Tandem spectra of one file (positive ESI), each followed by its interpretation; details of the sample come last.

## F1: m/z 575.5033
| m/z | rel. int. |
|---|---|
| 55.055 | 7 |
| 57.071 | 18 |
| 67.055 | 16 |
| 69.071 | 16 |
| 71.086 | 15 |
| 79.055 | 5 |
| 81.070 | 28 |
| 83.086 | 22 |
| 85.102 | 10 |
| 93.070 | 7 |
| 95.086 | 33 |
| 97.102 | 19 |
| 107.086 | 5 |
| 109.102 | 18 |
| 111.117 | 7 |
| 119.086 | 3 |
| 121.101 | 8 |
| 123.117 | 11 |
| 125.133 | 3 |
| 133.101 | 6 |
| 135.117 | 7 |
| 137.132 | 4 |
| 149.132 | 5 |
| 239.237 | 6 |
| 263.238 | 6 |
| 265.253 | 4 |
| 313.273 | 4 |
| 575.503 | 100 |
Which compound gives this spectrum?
Likely formula C37H68O5 ([M+H-H2O]+, ion C37H67O4+). It comes off at 440 s.
Fragment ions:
- 575.503 C37H67O4+ (precursor)
- 313.273 C19H37O3+
- 265.253 C18H33O+
- 263.238 C18H31O+
- 239.237 C16H31O+
- 149.132 C11H17+
- 137.132 C10H17+
- 135.117 C10H15+
- 133.101 C10H13+
- 125.133 C9H17+
- 123.117 C9H15+
- 121.101 C9H13+
- 119.086 C9H11+
- 111.117 C8H15+
- 109.102 C8H13+
- 107.086 C8H11+
- 97.102 C7H13+
- 95.086 C7H11+
- 93.070 C7H9+
- 85.102 C6H13+
- 83.086 C6H11+
- 81.070 C6H9+
- 79.055 C6H7+
- 71.086 C5H11+
- 69.071 C5H9+
- 67.055 C5H7+
- 57.071 C4H9+
- 55.055 C4H7+

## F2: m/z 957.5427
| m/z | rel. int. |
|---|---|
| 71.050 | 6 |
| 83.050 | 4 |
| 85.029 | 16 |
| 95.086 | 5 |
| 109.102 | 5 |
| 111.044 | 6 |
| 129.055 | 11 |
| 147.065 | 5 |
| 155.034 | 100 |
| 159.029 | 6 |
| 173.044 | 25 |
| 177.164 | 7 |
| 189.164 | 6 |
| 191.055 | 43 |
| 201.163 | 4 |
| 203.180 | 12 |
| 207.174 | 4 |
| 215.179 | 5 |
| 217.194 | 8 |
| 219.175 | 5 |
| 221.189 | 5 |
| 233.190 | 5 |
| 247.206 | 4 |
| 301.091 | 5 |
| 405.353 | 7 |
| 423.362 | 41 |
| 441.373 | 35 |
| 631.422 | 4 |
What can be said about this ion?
Tentatively COC(=O)C1OC(OC2CCC3(C)C(CCC4(C)C3CC=C3C5CC(C)(C)CC(O)C5(C)CCC34C)C2(C)CO)C(OC2OC(CO)C(O)C(O)C2OC2OC(C)C(O)C(O)C2O)C(O)C1O or a related isomer (C49H80O18, [M+H]+). It comes off at 439 s.
Fragment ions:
- 441.373 C30H49O2+
- 423.362 C30H47O+
- 405.353 C30H45+
- 301.091 C13H17O8+
- 233.190 C16H25O+
- 221.189 C15H25O+
- 219.175 C15H23O+
- 217.194 C16H25+
- 215.179 C16H23+
- 207.174 C14H23O+
- 203.180 C15H23+
- 191.055 C7H11O6+
- 189.164 C14H21+
- 177.164 C13H21+
- 173.044 C7H9O5+
- 159.029 C6H7O5+
- 155.034 C7H7O4+
- 147.065 C6H11O4+
- 129.055 C6H9O3+
- 111.044 C6H7O2+
- 109.102 C8H13+
- 95.086 C7H11+
- 85.029 C4H5O2+
- 83.050 C5H7O+
- 71.050 C4H7O+

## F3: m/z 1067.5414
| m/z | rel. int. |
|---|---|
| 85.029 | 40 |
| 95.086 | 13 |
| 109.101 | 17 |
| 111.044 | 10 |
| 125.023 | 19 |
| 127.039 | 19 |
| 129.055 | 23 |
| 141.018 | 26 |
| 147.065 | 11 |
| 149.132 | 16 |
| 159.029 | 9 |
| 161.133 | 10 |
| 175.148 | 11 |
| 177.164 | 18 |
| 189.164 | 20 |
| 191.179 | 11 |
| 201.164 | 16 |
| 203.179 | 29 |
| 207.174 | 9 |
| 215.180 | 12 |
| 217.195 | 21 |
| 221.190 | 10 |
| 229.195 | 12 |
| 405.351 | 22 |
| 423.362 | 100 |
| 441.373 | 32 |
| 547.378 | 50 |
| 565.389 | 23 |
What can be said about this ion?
Best ion formula, uncertain: C54H83O21+. It comes off at 438 s.
Fragment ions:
- 441.373 C30H49O2+
- 423.362 C30H47O+
- 405.351 C30H45+
- 229.195 C17H25+
- 221.190 C15H25O+
- 217.195 C16H25+
- 215.180 C16H23+
- 207.174 C14H23O+
- 203.179 C15H23+
- 201.164 C15H21+
- 191.179 C14H23+
- 189.164 C14H21+
- 177.164 C13H21+
- 175.148 C13H19+
- 161.133 C12H17+
- 159.029 C6H7O5+
- 149.132 C11H17+
- 147.065 C6H11O4+
- 141.018 C6H5O4+
- 129.055 C6H9O3+
- 127.039 C6H7O3+
- 125.023 C6H5O3+
- 111.044 C6H7O2+
- 109.101 C8H13+
- 95.086 C7H11+
- 85.029 C4H5O2+

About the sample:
Organism: Apios americana
Instrument: Orbitrap Fusion
Sample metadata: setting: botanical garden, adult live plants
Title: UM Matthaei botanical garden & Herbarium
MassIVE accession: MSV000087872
